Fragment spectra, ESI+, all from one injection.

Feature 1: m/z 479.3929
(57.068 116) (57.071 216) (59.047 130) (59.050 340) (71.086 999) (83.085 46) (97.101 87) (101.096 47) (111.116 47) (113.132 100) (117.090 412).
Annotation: Ion formula probably C26H55O7+. Likely class: Organooxygen compounds. Confidence 0.71. Elutes at 635 s.
Possible structures for C26H54O7 [M+H]+ (probability): CCCCCCCCOCC(C)OCC(C)OCC(C)OCC(C)OCC(C)OCC(C)O (in silico) (0.07); CCCCC(CC)COCC(C)OCC(C)OCC(C)OCC(C)OCC(C)OCC(C)O (in silico) (0.05); CCCCCCCCOC(C)COC(C)COC(C)COC(C)COC(C)COC(C)CO (0.03); none of these (0.85)
Fragment ions: 57.071: C4H9+; 59.050: C3H7O+; 71.086: C5H11+; 83.085: C6H11+; 97.101: C7H13+; 101.096: C6H13O+; 111.116: C8H15+; 113.132: C8H17+; 117.090: C6H13O2+

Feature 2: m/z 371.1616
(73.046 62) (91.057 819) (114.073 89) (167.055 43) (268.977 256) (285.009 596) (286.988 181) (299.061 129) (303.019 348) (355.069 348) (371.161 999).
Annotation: Likely siloxane background ion. Confidence 0.95. Elutes at 639 s.

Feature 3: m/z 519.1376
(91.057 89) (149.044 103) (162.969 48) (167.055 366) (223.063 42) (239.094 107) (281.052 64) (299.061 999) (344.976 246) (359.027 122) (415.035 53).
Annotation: Likely siloxane background ion. Confidence 0.95. Elutes at 639 s.

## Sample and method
Source given for the study: environmental samples
Mass spectrometer: LTQ Orbitrap Elite
Material: sea spray aerosol on filter
Dataset: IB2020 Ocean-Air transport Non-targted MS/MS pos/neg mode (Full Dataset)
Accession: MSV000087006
